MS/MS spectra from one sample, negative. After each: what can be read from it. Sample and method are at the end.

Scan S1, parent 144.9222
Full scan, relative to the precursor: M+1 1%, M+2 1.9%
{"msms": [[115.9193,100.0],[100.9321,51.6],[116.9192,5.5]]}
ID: Likely inorganic or metal-containing ion. Elutes at 677 s. Energy setting: 21.5.

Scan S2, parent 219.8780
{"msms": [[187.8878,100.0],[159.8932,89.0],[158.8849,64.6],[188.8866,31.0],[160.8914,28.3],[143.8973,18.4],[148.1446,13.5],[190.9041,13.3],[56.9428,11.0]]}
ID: Likely inorganic or metal-containing ion. Elutes at 677 s. Energy setting: 21.5.

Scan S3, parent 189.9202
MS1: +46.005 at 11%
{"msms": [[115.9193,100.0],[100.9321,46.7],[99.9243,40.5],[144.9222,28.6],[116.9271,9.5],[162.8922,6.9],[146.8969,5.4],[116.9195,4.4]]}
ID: Likely inorganic or metal-containing ion. Elutes at 678 s. Energy setting: 21.5.

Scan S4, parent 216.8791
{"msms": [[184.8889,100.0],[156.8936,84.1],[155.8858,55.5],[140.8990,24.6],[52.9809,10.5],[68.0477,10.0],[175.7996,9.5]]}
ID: Likely inorganic or metal-containing ion. Elutes at 679 s. Energy setting: 21.5.

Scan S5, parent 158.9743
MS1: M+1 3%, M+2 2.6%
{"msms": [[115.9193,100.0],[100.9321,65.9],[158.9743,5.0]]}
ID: Likely inorganic or metal-containing ion. Elutes at 682 s. Energy setting: 21.5.

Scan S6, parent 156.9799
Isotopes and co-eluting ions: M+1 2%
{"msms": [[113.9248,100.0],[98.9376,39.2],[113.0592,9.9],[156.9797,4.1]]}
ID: Likely inorganic or metal-containing ion. Elutes at 688 s. Energy setting: 21.5.

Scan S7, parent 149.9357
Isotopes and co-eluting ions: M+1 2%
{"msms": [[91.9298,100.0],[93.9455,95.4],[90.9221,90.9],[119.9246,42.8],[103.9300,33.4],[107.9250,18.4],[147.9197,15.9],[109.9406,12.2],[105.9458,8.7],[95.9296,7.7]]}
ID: Likely inorganic or metal-containing ion. Elutes at 690 s. Energy setting: 21.5.

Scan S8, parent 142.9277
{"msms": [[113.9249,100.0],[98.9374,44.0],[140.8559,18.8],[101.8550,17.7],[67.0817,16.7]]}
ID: Likely inorganic or metal-containing ion. Elutes at 690 s. Energy setting: 21.5.

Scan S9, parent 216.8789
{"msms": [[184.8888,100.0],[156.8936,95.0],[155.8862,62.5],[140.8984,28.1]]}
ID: Likely inorganic or metal-containing ion. Elutes at 690 s. Energy setting: 21.5.

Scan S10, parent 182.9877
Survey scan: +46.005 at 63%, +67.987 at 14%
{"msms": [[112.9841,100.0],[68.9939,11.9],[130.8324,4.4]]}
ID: Likely inorganic or metal-containing ion. This scan alone may not settle the call. Elutes at 690 s. Energy setting: 21.5.

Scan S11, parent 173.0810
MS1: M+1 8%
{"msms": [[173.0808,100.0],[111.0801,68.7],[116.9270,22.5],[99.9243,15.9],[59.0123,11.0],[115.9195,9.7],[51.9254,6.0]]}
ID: Likely inorganic or metal-containing ion. This scan alone may not settle the call. Elutes at 691 s. Energy setting: 21.5.

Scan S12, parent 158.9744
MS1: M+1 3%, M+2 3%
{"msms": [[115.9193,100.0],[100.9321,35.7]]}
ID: Likely inorganic or metal-containing ion. Elutes at 692 s. Energy setting: 21.5.

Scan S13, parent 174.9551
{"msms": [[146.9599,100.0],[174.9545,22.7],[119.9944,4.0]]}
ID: Likely inorganic or metal-containing ion. This scan alone may not settle the call. Elutes at 694 s. Energy setting: 21.5.

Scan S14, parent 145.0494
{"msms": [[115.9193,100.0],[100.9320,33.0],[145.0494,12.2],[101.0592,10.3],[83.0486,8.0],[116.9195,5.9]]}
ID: Likely inorganic or metal-containing ion. The spectrum may be mixed. Elutes at 694 s. Energy setting: 21.5.

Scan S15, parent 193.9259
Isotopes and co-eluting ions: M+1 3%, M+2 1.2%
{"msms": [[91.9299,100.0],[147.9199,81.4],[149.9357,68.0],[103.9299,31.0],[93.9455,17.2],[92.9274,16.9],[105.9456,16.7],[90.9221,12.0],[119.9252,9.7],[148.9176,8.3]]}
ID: Likely inorganic or metal-containing ion. Elutes at 696 s. Energy setting: 21.5.

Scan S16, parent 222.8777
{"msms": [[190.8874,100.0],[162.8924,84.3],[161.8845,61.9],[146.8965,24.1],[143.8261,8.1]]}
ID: Likely inorganic or metal-containing ion. Elutes at 696 s. Energy setting: 21.5.

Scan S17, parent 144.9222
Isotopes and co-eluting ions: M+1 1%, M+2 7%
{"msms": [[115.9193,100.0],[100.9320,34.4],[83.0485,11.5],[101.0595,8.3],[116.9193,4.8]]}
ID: Likely inorganic or metal-containing ion. Elutes at 697 s. Energy setting: 21.5.

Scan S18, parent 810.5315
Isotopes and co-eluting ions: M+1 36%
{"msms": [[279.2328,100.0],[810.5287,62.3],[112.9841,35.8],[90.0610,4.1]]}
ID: Probably PS 38:4, C44H78NO10P, as [M-H]-. Elutes at 699 s. Energy setting: 21.5.
Fragment ions: m/z 810.5287 precursor | m/z 279.2328 C18H31O2-

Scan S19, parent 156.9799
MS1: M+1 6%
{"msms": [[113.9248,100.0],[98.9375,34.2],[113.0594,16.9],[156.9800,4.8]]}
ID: Likely inorganic or metal-containing ion. Elutes at 699 s. Energy setting: 21.5.

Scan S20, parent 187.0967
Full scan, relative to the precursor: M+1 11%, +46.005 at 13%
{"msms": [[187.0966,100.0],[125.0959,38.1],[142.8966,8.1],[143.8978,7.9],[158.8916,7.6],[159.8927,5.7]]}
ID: Likely inorganic or metal-containing ion. This scan alone may not settle the call. Elutes at 699 s. Energy setting: 21.5.

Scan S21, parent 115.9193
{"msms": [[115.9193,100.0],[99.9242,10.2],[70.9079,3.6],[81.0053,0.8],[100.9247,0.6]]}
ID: Likely inorganic or metal-containing ion. Elutes at 699 s. Energy setting: 21.5.

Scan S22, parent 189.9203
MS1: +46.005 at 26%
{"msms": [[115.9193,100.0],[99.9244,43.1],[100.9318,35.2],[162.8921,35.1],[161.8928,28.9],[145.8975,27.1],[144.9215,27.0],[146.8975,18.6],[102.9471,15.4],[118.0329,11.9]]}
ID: Likely inorganic or metal-containing ion. Elutes at 700 s. Energy setting: 21.5.

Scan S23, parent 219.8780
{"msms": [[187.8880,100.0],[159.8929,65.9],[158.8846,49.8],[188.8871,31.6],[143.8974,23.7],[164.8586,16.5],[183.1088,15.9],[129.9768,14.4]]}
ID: Likely inorganic or metal-containing ion. Elutes at 700 s. Energy setting: 21.5.

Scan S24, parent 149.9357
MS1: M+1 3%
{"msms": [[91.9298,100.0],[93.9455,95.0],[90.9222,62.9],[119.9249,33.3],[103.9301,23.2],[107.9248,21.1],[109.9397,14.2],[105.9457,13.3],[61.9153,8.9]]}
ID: Likely inorganic or metal-containing ion. Elutes at 700 s. Energy setting: 21.5.

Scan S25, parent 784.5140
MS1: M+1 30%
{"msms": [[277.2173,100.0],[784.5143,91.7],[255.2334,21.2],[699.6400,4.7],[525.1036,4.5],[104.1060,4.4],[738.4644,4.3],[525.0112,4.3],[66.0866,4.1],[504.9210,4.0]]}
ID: Probably PS 36:3, C42H76NO10P, as [M-H]-. Elutes at 702 s. Energy setting: 21.5.
Fragment ions: m/z 784.5143 precursor | m/z 277.2173 C18H29O2- | m/z 255.2334 C16H31O2-

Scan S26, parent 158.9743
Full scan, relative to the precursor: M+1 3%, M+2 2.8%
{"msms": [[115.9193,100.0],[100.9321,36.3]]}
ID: Likely inorganic or metal-containing ion. Elutes at 703 s. Energy setting: 21.5.

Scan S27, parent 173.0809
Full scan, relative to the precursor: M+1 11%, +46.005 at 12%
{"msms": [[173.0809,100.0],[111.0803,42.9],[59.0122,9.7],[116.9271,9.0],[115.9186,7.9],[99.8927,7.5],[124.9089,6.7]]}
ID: Likely inorganic or metal-containing ion. This scan alone may not settle the call. Elutes at 703 s. Energy setting: 21.5.

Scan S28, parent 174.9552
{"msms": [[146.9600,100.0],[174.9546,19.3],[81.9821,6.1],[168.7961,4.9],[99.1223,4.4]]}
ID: Likely inorganic or metal-containing ion. This scan alone may not settle the call. Elutes at 704 s. Energy setting: 21.5.

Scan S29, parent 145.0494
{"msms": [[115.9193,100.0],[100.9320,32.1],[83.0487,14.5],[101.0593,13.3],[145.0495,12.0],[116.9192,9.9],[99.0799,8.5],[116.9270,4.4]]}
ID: Likely inorganic or metal-containing ion. The spectrum may be mixed. Elutes at 704 s. Energy setting: 21.5.

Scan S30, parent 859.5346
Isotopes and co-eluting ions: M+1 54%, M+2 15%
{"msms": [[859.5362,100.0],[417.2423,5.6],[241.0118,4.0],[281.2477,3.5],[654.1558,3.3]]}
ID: Probably PI 36:3, C45H81O13P, as [M-H]-. Elutes at 705 s. Energy setting: 21.5.
Fragment ions: m/z 859.5362 precursor | m/z 417.2423 C28H33O3- | m/z 281.2477 C18H33O2- | m/z 241.0118 C6H10O8P-

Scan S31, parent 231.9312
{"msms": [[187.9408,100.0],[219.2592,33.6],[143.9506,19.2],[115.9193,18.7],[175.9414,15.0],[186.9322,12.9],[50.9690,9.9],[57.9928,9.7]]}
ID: Likely inorganic or metal-containing ion. Elutes at 705 s. Energy setting: 21.5.

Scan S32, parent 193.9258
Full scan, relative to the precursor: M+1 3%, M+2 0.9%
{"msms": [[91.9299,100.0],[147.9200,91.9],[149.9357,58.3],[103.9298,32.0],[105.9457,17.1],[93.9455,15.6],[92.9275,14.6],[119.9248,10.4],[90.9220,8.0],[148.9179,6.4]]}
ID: Likely inorganic or metal-containing ion. Elutes at 706 s. Energy setting: 21.5.

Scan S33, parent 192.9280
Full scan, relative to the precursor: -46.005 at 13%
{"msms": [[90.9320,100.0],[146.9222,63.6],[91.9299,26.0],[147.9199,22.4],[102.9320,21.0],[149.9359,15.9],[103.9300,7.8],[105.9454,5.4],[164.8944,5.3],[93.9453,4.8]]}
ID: Likely inorganic or metal-containing ion. Elutes at 706 s. Energy setting: 21.5.

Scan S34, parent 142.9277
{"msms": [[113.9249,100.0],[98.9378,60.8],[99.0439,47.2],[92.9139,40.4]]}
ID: Likely inorganic or metal-containing ion. The spectrum may be mixed. Elutes at 707 s. Energy setting: 21.5.

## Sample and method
Sample origin: Solanum lycopersicum
Mass spectrometer: Thermo Q Exactive Plus Orbitrap
Study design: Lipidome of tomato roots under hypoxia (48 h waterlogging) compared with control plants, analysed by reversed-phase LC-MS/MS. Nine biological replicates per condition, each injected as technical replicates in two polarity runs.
Sample metadata: extract: isopropanol/chloroform/methanol lipid extraction; method: C30 reversed phase, negative mode; treatment: hypoxia (48 h waterlogging); material: roots; strain: Moneymaker
Project: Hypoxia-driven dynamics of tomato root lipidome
